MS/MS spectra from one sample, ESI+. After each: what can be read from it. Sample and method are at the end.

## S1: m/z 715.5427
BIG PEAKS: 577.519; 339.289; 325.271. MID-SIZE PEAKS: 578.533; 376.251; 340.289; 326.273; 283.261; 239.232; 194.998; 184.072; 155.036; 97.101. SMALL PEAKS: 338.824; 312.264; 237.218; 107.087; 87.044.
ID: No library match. No confident formula. Low-mass fragments fit 97.101 C7H13+, 87.044 C4H7O2+. tR 527 s.

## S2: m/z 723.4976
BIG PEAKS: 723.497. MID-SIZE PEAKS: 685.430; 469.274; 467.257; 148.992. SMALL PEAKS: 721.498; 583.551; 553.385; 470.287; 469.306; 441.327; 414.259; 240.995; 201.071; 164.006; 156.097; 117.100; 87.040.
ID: Ion formula probably C39H73NaO8P+. Another ion of the same compound would help confirm this. tR 666 s.

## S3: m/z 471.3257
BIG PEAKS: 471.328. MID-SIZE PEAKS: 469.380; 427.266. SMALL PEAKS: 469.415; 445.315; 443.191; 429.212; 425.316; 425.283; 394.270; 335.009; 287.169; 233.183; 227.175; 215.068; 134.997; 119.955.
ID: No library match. No confident formula. Mass differences fit CH2O2 to 425.316, C2H6O to 425.283. tR 713 s.

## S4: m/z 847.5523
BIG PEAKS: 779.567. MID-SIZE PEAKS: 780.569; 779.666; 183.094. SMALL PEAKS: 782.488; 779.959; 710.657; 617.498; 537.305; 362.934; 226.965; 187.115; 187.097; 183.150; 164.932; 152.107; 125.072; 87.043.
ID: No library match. No confident formula. Low-mass fragments fit 152.107 C9H14NO+, 125.072 C6H9N2O+, 87.043 C4H7O2+. tR 785 s.

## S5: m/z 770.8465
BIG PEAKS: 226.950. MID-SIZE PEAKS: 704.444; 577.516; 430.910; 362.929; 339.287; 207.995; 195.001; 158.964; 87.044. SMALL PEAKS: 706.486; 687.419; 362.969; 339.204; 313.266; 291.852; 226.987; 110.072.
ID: Reads as salt cluster ion (C11H7O18F6Na10+). This scan alone may not settle the call. (p = 0.88). tR 793 s.

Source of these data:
Source given for the study: Homo sapiens
MS platform: maXis
Preparation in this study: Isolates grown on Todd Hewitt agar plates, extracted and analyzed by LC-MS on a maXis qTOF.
Sample metadata: medium: Todd Hewitt agar; material: clinical isolate from cystic fibrosis patient
Data set: CF Strains Todd Hewitt Agar
Tags: Cystic fibrosis, bacterial isolates
